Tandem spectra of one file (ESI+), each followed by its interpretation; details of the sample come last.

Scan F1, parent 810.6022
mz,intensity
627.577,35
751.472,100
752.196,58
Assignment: Best ion formula, uncertain: C44H86NNaO8P+. This scan alone may not settle the call. Some main peaks are unassigned, so the spectrum may be mixed. tR 22.2 min.

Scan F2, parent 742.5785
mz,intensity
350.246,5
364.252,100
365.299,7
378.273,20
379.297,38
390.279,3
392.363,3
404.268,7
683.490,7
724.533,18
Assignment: Ion formula C42H81NO7P+; adduct and structure open. This scan alone may not settle the call. tR 22.8 min.

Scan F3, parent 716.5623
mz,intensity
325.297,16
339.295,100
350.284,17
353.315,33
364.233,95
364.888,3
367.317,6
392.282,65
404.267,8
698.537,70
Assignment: Best ion formula, uncertain: C40H79NO7P+. Some main peaks are unassigned, so the spectrum may be mixed. tR 22.6 min.

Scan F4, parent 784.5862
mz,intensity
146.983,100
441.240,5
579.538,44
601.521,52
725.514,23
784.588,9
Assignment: Precursor loses C3H9N to 725.514. Main product ions: 725.514 C39H75NaO8P+, 601.521 C37H70NaO4+, 579.538 C37H71O4+, 146.983 C2H5NaO4P+. Best ion formula, uncertain: C42H84NNaO8P+. Class: Glycerophospholipids. tR 22.2 min.

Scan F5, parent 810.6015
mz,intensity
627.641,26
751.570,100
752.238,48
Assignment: Ion formula C44H86NNaO8P+; adduct and structure open. This scan alone may not settle the call. tR 22.3 min.

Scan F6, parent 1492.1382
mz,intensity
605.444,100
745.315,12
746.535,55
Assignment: Ion formula C82H161N2O16P2+; adduct and structure open. Another ion of the same compound would help confirm this. Some main peaks are unassigned, so the spectrum may be mixed. tR 22.5 min.

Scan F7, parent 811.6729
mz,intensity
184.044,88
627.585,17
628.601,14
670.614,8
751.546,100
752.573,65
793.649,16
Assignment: Best ion formula, uncertain: C47H92N2O6P+. This scan alone may not settle the call. Some main peaks are unassigned, so the spectrum may be mixed. tR 22.7 min.

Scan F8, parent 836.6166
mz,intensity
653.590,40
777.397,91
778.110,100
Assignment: Best ion formula, uncertain: C46H88NNaO8P+. This scan alone may not settle the call. Some main peaks are unassigned, so the spectrum may be mixed. tR 22.4 min.

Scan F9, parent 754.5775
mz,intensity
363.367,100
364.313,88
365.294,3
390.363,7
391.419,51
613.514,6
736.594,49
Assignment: Ion formula C43H81NO7P+; adduct and structure open. This scan alone may not settle the call. Some main peaks are unassigned, so the spectrum may be mixed. tR 22.6 min.

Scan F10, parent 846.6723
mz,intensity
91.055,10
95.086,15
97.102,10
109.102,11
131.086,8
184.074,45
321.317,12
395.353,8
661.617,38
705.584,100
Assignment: By mass alone: 109.102 C8H13+, 97.102 C7H13+, 95.086 C7H11+, 91.055 C7H7+. tR 22.4 min.

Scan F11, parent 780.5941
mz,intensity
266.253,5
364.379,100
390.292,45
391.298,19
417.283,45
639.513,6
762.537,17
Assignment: Best ion formula, uncertain: C45H83NO7P+. tR 22.7 min.

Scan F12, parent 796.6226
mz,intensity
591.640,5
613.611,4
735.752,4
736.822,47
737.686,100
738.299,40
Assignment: Best ion formula, uncertain: C44H88NNaO7P+. This scan alone may not settle the call. Some main peaks are unassigned, so the spectrum may be mixed. tR 23.0 min.

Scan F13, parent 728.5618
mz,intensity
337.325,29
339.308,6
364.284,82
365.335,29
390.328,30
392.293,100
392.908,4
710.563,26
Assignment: Best ion formula, uncertain: C41H79NO7P+. tR 22.3 min.

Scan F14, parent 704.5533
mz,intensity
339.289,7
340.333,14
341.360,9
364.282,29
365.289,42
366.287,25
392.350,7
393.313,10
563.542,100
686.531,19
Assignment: Best ion formula, uncertain: C39H77NO7P+. What was isolated is the M+2 isotope of that ion. tR 22.1 min.

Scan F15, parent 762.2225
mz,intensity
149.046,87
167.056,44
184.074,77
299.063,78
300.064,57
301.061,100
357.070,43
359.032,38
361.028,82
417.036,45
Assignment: By mass alone: 149.046 C5H9O5+. tR 23.0 min.

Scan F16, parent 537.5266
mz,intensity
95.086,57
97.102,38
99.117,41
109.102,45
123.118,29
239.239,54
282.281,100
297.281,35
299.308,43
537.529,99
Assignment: By mass alone: 123.118 C9H15+, 109.102 C8H13+, 99.117 C7H15+, 97.102 C7H13+, 95.086 C7H11+. tR 22.7 min.

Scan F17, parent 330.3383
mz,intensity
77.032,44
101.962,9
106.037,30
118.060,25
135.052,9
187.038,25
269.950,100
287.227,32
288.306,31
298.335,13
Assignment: Best ion formula, uncertain: C20H44NO2+. Some main peaks are unassigned, so the spectrum may be mixed. tR 22.4 min.

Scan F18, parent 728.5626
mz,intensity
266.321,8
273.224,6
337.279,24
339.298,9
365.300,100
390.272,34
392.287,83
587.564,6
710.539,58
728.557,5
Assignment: Ion formula C41H79NO7P+; adduct and structure open. tR 22.5 min.

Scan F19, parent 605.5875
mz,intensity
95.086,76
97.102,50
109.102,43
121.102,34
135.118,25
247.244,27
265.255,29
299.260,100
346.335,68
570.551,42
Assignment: Reads as inorganic or metal-containing ion. This scan alone may not settle the call. tR 22.8 min.

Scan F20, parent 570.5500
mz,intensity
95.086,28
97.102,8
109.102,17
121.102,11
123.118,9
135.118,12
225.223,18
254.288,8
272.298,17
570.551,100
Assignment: Best ion formula, uncertain: C35H72NO4+. This scan alone may not settle the call. tR 22.9 min.

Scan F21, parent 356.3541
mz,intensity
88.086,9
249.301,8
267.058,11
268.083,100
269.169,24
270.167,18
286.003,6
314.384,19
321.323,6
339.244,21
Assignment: Best ion formula, uncertain: C22H46NO2+. Some main peaks are unassigned, so the spectrum may be mixed. tR 23.0 min.

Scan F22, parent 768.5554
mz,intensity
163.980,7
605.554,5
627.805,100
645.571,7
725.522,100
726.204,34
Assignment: Best ion formula, uncertain: C41H80NNaO8P+. Some main peaks are unassigned, so the spectrum may be mixed. tR 22.5 min.

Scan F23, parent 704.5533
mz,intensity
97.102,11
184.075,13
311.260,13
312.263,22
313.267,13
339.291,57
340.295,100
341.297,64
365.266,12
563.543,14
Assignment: By mass alone: 97.102 C7H13+. tR 22.1 min.

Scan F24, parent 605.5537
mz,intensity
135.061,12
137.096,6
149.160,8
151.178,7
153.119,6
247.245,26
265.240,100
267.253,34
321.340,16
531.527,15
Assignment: Best ion formula, uncertain: C39H73O4+. Some main peaks are unassigned, so the spectrum may be mixed. tR 22.7 min.

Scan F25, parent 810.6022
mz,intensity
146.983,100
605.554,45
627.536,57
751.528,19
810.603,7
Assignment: Precursor loses C3H9N to 751.528. Ion formula C44H86NNaO8P+; adduct and structure open. This scan alone may not settle the call. tR 22.2 min.

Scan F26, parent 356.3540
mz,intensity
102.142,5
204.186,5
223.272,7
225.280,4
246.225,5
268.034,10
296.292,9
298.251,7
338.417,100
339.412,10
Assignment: Best ion formula, uncertain: C22H46NO2+. Some main peaks are unassigned, so the spectrum may be mixed. tR 22.7 min.

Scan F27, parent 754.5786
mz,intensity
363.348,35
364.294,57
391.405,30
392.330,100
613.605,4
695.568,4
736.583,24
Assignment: Best ion formula, uncertain: C43H81NO7P+. This scan alone may not settle the call. tR 22.8 min.

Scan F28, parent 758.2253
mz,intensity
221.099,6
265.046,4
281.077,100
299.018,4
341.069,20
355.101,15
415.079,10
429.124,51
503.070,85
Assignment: Reads as siloxane background ion. This scan alone may not settle the call. tR 22.9 min.

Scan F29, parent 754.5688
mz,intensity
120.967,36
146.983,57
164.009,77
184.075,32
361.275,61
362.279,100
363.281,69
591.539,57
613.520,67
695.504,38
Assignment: Not annotated. tR 22.1 min.

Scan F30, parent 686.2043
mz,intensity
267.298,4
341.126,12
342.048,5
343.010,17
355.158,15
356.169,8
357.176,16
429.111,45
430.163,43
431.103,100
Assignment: Reads as siloxane background ion. This scan alone may not settle the call. tR 22.1 min.

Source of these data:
Organism: Homo sapiens
MS platform: LTQ Orbitrap Velos
Sample metadata: material: cells; treatment: viral protein NSP9 plasmid; time: 48 h; strain: HEK293T
Dataset: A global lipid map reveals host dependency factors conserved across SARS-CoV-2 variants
